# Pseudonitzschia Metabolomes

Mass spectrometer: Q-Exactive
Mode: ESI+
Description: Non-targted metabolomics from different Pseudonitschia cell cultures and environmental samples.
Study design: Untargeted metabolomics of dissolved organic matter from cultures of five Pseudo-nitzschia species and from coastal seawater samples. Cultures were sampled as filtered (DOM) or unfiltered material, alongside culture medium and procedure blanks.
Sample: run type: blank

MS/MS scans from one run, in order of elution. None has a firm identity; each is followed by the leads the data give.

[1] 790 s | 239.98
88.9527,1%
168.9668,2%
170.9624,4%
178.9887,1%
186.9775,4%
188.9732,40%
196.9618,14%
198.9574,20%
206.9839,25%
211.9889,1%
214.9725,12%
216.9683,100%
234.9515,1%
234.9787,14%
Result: Likely inorganic or metal-containing ion.

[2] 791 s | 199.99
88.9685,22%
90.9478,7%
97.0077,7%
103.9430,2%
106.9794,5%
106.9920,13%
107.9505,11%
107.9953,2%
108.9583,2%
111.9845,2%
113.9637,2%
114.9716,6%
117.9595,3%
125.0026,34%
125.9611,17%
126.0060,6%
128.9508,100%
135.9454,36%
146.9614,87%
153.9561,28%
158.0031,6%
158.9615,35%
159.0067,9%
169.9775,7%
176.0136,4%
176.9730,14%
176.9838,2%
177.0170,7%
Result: Likely inorganic or metal-containing ion.

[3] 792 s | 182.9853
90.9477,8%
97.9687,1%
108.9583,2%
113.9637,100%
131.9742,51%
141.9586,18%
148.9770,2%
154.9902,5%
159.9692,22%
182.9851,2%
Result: Likely inorganic or metal-containing ion.

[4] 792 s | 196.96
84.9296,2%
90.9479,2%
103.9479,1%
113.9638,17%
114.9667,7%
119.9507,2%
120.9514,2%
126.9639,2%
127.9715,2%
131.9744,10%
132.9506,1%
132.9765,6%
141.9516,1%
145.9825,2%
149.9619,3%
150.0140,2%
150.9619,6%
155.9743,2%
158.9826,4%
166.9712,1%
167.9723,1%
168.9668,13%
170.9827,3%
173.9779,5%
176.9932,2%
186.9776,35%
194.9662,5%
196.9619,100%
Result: Likely inorganic or metal-containing ion.

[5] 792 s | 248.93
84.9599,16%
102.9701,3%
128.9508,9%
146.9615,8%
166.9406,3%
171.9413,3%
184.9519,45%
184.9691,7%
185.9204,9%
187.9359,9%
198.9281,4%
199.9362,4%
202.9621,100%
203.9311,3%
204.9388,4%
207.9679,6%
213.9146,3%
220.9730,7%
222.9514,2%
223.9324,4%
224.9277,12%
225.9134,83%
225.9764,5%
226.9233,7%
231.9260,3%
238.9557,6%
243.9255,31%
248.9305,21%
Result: Likely inorganic or metal-containing ion.

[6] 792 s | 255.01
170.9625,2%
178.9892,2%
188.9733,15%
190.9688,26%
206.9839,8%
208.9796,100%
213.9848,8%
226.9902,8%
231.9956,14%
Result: Likely inorganic or metal-containing ion.

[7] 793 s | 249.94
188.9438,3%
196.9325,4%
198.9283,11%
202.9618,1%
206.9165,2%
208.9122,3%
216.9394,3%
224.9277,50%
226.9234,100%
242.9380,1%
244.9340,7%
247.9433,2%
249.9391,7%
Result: Likely inorganic or metal-containing ion.

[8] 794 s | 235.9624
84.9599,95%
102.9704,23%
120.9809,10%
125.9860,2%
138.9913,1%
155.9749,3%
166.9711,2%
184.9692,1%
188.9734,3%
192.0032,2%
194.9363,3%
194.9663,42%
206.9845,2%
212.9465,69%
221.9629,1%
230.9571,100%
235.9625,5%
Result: Likely inorganic or metal-containing ion.
